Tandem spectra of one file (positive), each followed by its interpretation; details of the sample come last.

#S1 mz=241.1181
medium [10–30 %]: 71.0692; 81.0704 [C6H9+]; 85.0654 [C5H9O+]; 86.0969 [C5H12N+]; 113.0601 [C6H9O2+]; 123.1174 [C9H15+]; 130.0500 [C5H8NO3+]; 182.0812; 209.1211; 224.1106; 224.1435. strong [30–70 %]: 84.0450 [C4H6NO+]; 118.8808; 181.0759; 182.1001; 224.0894. very strong [> 70 %]: 70.0658 [C4H8N+]; 210.0954.
Which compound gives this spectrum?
Ion formula probably C11H17N2O4+. A better scan would help confirm this. RT = 8.0 min

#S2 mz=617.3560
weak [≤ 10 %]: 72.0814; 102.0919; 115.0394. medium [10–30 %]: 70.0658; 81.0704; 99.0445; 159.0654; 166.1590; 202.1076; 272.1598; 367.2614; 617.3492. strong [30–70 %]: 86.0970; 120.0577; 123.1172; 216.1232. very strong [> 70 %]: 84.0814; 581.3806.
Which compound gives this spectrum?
Neutral losses: HCl to 581.3806. Fragments with one fitting formula: 166.1590 C11H20N+, 159.0654 C7H11O4+, 123.1172 C9H15+, 115.0394 C5H7O3+, 102.0919 C5H12NO+, 99.0445 C5H7O2+, 86.0970 C5H12N+, 84.0814 C5H10N+, 81.0704 C6H9+, 72.0814 C4H10N+, 70.0658 C4H8N+. Possible markers: 86.0970 (leucine or isoleucine immonium), 84.0814 (lysine or pipecolate immonium). RT = 8.1 min

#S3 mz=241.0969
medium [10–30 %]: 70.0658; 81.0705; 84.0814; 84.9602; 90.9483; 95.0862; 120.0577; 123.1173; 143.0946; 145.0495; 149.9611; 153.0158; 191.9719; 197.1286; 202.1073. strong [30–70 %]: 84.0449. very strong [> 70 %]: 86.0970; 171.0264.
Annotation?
Fragments with one fitting formula: 95.0862 C7H11+, 86.0970 C5H12N+, 84.0814 C5H10N+, 84.0449 C4H6NO+, 81.0705 C6H9+, 70.0658 C4H8N+. Possible markers: 86.0970 (leucine or isoleucine immonium), 84.0449 (glutamate or glutamine fragment), 70.0658 (proline immonium). RT = 8.1 min

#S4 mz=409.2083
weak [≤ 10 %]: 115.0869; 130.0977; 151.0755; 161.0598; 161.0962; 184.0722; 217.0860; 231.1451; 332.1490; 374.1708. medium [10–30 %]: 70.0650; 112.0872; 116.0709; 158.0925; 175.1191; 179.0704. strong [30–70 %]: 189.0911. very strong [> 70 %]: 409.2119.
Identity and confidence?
Ranked ion formulas (unconfirmed): C19H29N4O6+ (100% of fragment height). Top candidate: [M+H]+ of C19H28N4O6. Assuming C19H29N4O6+: main product ions: 374.1708 C19H24N3O5+, 231.1451 C9H19N4O3+, 217.0860 C13H13O3+, 189.0911 C12H13O2+, 184.0722 C7H10N3O3+, 179.0704 C10H11O3+, 175.1191 C6H15N4O2+, 161.0962 C11H13O+, 161.0598 C10H9O2+, 158.0925 C6H12N3O2+, 151.0755 C9H11O2+, 130.0977 C5H12N3O+, 116.0709 C5H10NO2+, 115.0869 C5H11N2O+, 112.0872 C5H10N3+, 70.0650 C4H8N+. RT = 8.1 min

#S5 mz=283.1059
weak [≤ 10 %]: 81.0705 [C6H9+]; 95.0859 [C7H11+]; 123.0808 [C8H11O+]; 133.0860; 167.0600 [C11H7N2+]; 213.0654; 265.0986. medium [10–30 %]: 89.0602; 125.0711 [C6H9N2O+]; 127.0728; 139.0727 [C6H12NaO2+]; 185.0710 [C11H9N2O+]; 195.0767 [C9H11N2O3+]; 235.0864; 239.0815; 247.0866. strong [30–70 %]: 211.0866 [C13H11N2O+]. very strong [> 70 %]: 283.1075 [precursor].
What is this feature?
Ion formula probably C14H16N2NaO3+. The call may need more than this one scan. RT = 8.1 min.
Structure candidates for C14H16N2O3 [M+Na]+, most likely first: 0.14 cyclo(tyrosyl-prolyl), O=C1NC(Cc2ccc(O)cc2)C(=O)N2CCCC12 | 0.04 cyclo(Phe-4-Hyp), O=C1C(Cc2ccccc2)N=C(O)C2CC(O)CN12 | 0.82 other

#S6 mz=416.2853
weak [≤ 10 %]: 86.0970; 99.0444 [C5H7O2+]; 151.0728. medium [10–30 %]: 81.0704 [C6H9+]; 84.0814; 102.0918; 123.1170 [C9H15+]; 127.0728; 145.0495 [C6H9O4+]; 159.0650 [C7H11O4+]; 202.1073 [C9H16NO4+]; 216.1230 [C10H18NO4+]; 416.2831 [precursor]. strong [30–70 %]: 139.0727; 177.1122 [C8H17O4+]; 371.2275 [C16H35O9+]. very strong [> 70 %]: 89.0603 [C4H9O2+]; 133.0860 [C6H13O3+].
What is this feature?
Ion formula probably C18H42NO9+. A better scan would help confirm this. RT = 8.1 min

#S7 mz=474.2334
weak [≤ 10 %]: 86.0969; 95.0859; 101.0237 [C4H5O3+]; 159.0289; 202.1072; 220.0814 [C8H14NO6+]; 286.1279. medium [10–30 %]: 81.0704 [C6H9+]; 84.0813 [C5H10N+]; 102.0917 [C5H12NO+]; 115.0392 [C5H7O3+]; 159.0651 [C7H11O4+]. strong [30–70 %]: 99.0444 [C5H7O2+]; 123.1170 [C9H15+]; 203.0549 [C8H11O6+]; 216.1229 [C10H18NO4+]. very strong [> 70 %]: 260.1127 [C11H18NO6+]; 474.2330 [precursor].
Identity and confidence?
Ion formula probably C22H36NO10+. RT = 8.1 min

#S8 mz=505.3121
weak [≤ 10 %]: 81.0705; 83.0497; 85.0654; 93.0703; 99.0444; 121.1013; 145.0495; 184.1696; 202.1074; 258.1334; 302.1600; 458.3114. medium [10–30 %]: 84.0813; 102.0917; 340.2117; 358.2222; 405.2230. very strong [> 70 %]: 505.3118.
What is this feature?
Fragments with one fitting formula: 121.1013 C9H13+, 102.0917 C5H12NO+, 99.0444 C5H7O2+, 93.0703 C7H9+, 85.0654 C5H9O+, 84.0813 C5H10N+, 83.0497 C5H7O+, 81.0705 C6H9+. Possible markers: 84.0813 (lysine or pipecolate immonium). RT = 8.2 min

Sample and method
Organisms in the study include: Fungi, Bacteria, Eukaryota
Preparation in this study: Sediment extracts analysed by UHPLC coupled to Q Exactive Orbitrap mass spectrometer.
Material: ocean sediment
Method: UHPLC Q Exactive Orbitrap
Data set: Ocean Sediments
Repository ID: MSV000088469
